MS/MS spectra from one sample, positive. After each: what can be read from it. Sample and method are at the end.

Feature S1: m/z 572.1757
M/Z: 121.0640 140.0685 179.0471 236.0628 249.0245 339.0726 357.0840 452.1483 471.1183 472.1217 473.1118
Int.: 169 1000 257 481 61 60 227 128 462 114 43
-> Formula candidates: C26H31NNaO12+ (score 0.41, explains 96%). Elutes at 2.0 min.

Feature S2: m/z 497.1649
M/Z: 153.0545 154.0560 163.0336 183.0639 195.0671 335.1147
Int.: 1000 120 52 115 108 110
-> Ion formula probably C23H29O12+. Elutes at 3.0 min.

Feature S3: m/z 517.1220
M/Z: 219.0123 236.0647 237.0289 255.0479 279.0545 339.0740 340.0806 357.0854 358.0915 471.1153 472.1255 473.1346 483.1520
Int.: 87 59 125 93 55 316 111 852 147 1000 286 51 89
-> Formula candidates: C23H25N4O6S2+ (score 0.14, explains 95%). Losses from the precursor: CH2O2 to 471.1153. Elutes at 2.0 min.

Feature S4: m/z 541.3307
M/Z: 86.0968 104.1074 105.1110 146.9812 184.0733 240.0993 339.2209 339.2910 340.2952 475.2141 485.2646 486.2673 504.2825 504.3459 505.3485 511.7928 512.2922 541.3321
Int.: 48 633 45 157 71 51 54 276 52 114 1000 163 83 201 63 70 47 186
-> Losses from the precursor: C4H8 to 485.2646. By mass alone: 104.1074 C5H14NO+. Often a marker: 104.1074 (choline); isomers are possible. Elutes at 7.2 min.

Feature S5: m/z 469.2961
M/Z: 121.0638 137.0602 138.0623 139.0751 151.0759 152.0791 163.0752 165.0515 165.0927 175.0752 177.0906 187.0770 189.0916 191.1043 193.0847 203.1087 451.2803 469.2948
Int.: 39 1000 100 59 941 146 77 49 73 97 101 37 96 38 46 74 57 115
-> Ion formula probably C29H41O5+. Elutes at 6.8 min.

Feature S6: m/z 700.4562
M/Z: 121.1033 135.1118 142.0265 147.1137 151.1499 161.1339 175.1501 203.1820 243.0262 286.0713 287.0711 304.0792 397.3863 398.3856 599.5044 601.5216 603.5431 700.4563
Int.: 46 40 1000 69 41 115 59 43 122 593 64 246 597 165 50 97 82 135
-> Likely formula C37H66NO9P ([M+H]+, ion C37H67NO9P+). Likely class: Steroids and steroid derivatives. Elutes at 8.6 min.
Structure candidates for C37H66NO9P [M+H]+, most likely first: 23% CCC(CCC(C)C1CCC2C3CC=C4CC(OC5OC(COP(=O)(O)OCCN)C(O)C(O)C5O)CCC4(C)C3CCC12C)C(C)C (in silico); 77% something else

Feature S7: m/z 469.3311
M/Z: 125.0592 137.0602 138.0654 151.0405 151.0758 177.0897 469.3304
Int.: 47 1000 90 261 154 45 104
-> Assigned ions: 177.0897 C11H13O2+, 151.0758 C9H11O2+, 137.0602 C8H9O2+, 125.0592 C7H9O2+. [M+H]+ of C30H44O4; a weak lead is COc1cc(O)cc(CCCCCCCC=CCCCCCCCc2cc(O)c(C)c(O)c2)c1 or something close to it. Elutes at 7.7 min.
Structure candidates for C30H44O4 [M+H]+, most likely first: 30% COc1cc(O)cc(CCCCCCCC=CCCCCCCCc2cc(O)cc(OC)c2)c1; 17% COc1cc(O)cc(CCCCCCCC=CCCCCCCCc2cc(O)c(C)c(O)c2)c1; 12% Cc1c(O)cc(CCCCCCCC=CCCCCCCCc2cc(O)c(C)c(O)c2)cc1O; 41% something else

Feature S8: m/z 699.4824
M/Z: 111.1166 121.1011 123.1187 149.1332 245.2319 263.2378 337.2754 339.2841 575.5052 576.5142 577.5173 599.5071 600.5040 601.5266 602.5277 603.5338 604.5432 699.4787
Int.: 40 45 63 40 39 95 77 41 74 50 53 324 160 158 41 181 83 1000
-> By mass alone: 149.1332 C11H17+, 121.1011 C9H13+, 111.1166 C8H15+. Elutes at 9.5 min.

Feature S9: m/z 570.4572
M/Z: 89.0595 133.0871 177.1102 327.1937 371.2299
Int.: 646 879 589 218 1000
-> Composition C29H64NO9+; not identified further. A better scan would help confirm this. Elutes at 8.1 min.

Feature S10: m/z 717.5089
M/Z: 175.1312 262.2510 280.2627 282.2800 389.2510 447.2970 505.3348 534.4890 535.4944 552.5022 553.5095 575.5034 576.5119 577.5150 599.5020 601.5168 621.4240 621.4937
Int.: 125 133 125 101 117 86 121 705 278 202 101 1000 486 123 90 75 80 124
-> [M+H]+ of C39H73O9P; a weak lead is CCCCCCC=CCCCCCCCCCC(=O)OC(COC(=O)CCCCCCCC=CCCCCCC)COP(=O)(O)OCCO or something close to it. Elutes at 9.8 min.
Structure candidates for C39H73O9P [M+H]+, most likely first: 39% CCCCCCC=CCCCCCCCCCC(=O)OC(COC(=O)CCCCCCCC=CCCCCCC)COP(=O)(O)OCCO; 29% Phosphatidyl ethanol, CCCCCCC=CCCCCCCCC(=O)OC(COC(=O)CCCCCCCC=CCCCCCCCC)COP(=O)(O)OCCO; 32% something else

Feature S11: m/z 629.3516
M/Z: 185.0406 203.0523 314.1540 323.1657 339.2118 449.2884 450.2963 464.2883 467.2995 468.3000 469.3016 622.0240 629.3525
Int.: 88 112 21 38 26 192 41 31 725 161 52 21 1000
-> [M+Na]+ of C30H54O12; a weak lead is CCCCCCCCC=CCCCCCCCC(=O)OCC1OC(OC2(CO)OC(CO)C(O)C2O)C(O)C(O)C1O or something close to it. Elutes at 7.3 min.
Structure candidates for C30H54O12 [M+Na]+, most likely first: 12% CCCCCCCCC=CCCCCCCCC(=O)OCC1OC(CO)(OC2OC(CO)C(O)C(O)C2O)C(O)C1O; 6% CCCCCCCCC=CCCCCCCCC(=O)OCC1OC(OC2OC(CO)C(O)C(O)C2O)C(O)C(O)C1O; 6% CCCCCCCCC=CCCCCCCCC(=O)OC1C(O)C(CO)OC1(CO)OC1OC(CO)C(O)C(O)C1O; 6% CCCCCCCCC=CCCCCCCCC(=O)OCC1OC(OC2(CO)OC(CO)C(O)C2O)C(O)C(O)C1O; 4% CCCCCCCCC=CCCCCCCCC(=O)OCC1(OC2OC(CO)C(O)C(O)C2O)OC(CO)C(O)C1O; 66% something else

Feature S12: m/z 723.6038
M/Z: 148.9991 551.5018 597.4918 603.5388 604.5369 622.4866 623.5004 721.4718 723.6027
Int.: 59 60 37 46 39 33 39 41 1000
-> Ion formula probably C44H80N2NaO4+. This ion alone may not settle the call. Elutes at 9.6 min.

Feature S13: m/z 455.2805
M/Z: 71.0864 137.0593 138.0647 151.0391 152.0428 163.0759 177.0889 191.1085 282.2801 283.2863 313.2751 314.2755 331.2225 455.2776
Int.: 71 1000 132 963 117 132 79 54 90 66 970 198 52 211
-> Assigned ions: 163.0759 C10H11O2+, 151.0391 C8H7O3+, 137.0593 C8H9O2+, 71.0864 C5H11+. Ion formula probably C28H39O5+. Elutes at 6.9 min.

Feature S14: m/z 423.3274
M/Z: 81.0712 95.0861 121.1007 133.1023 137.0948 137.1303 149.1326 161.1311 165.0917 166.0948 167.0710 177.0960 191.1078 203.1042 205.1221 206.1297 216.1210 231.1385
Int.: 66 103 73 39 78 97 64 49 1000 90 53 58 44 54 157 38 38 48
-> Ion formula probably C29H43O2+. Elutes at 9.7 min.
Structure candidates, most likely first: 7% Vatiquinone, CC(C)=CCCC(C)=CCCC(C)=CCCC(C)(O)CCC1=C(C)C(=O)C(C)=C(C)C1=O as [M+H-H2O]+; 6% CC(C=CC1C(C)CCCC1(C)C)=CC=CC1(C)CCc2c(C)c(O)c(C)c(C)c2O1 as [M+H]+; 4% CC(C)=CCCC(C)=CCCC(C)=CC=CC1(C)CCc2c(C)c(O)c(C)c(C)c2O1 as [M+H]+ (in silico); 83% something else

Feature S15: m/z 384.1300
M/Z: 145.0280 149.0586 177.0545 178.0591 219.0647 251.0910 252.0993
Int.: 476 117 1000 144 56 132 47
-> Ion formula probably C17H22NO9+. Elutes at 3.0 min.

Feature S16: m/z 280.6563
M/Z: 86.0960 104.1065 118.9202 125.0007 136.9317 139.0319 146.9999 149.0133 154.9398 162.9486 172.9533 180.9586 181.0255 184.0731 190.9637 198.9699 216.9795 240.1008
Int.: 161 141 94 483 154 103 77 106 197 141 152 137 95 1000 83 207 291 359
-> Reads as inorganic or metal-containing ion. A better scan would help confirm this. Elutes at 7.1 min.

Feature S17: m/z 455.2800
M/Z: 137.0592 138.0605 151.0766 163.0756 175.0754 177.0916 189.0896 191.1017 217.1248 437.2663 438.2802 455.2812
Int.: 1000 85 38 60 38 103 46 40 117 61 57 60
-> Main product ions: 437.2663 C28H37O4+, 177.0916 C11H13O2+, 137.0592 C8H9O2+. Ion formula probably C28H39O5+. Elutes at 5.9 min.

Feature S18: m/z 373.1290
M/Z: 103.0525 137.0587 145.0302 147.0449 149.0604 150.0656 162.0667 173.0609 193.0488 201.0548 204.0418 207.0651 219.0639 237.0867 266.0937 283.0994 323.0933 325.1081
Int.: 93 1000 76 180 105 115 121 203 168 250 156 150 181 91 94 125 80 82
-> Main product ions: 219.0639 C12H11O4+, 201.0548 C12H9O3+, 173.0609 C11H9O2+, 137.0587 C8H9O2+. Ion formula probably C20H21O7+. Elutes at 3.4 min.
Structure candidates for C20H20O7 [M+H]+, most likely first: 15% COc1cc(C2OC(=O)C3C(c4ccc(O)c(OC)c4)OCC23)ccc1O; 85% something else

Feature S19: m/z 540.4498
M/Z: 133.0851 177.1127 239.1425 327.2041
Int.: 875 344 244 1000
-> Likely formula C28H58O8 ([M+NH4]+, ion C28H62NO8+). Elutes at 8.5 min.

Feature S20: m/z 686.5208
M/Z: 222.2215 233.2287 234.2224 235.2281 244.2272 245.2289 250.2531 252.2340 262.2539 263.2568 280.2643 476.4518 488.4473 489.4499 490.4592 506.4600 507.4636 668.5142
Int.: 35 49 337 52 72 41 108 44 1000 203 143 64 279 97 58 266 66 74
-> A weak lead: HexCer 32:2;O3, C38H71NO9, [M+H]+. Elutes at 9.4 min.

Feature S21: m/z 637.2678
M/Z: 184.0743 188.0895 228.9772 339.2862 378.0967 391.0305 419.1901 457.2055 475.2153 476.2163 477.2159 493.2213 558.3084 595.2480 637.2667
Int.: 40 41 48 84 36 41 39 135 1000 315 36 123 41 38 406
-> Losses from the precursor: C6H10O5 to 475.2153, C6H12O6 to 457.2055. Elutes at 7.0 min.

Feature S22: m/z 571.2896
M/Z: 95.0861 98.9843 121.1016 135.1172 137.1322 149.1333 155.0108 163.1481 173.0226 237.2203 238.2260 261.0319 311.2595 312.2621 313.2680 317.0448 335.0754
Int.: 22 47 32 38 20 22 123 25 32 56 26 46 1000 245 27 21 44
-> Fragments: 311.2595 C19H35O3+, 237.2203 C16H29O+, 155.0108 C3H8O5P+. A weak lead: LPI 16:1, C25H47O12P, [M+H]+. Elutes at 6.4 min.

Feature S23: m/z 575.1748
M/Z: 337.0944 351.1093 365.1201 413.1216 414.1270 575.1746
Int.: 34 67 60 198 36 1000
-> Peaks explained: 365.1201 C16H22NaO8+, 351.1093 C17H19O8+. Ion formula probably C26H32NaO13+. Elutes at 3.4 min.

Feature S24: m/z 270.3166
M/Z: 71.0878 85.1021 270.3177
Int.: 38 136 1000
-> Composition C18H40N+; not identified further. Likely class: Organonitrogen compounds. Elutes at 7.9 min.

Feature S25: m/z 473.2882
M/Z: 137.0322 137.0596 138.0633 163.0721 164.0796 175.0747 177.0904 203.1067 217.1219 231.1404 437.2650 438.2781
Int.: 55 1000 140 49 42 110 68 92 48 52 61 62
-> Ion formula probably C28H41O6+. Elutes at 6.0 min.

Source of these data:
Source given for the study: food metagenome
Mass spectrometer: maXis
Preparation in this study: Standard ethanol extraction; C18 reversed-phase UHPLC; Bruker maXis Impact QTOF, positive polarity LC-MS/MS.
Material: complex
Method: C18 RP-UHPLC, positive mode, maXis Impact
Extract: ethanol
Project: GFOP - Food - Plate11 grain nut
Keywords: Global FoodOmics, GFOP, food, grain, nut, metabolome
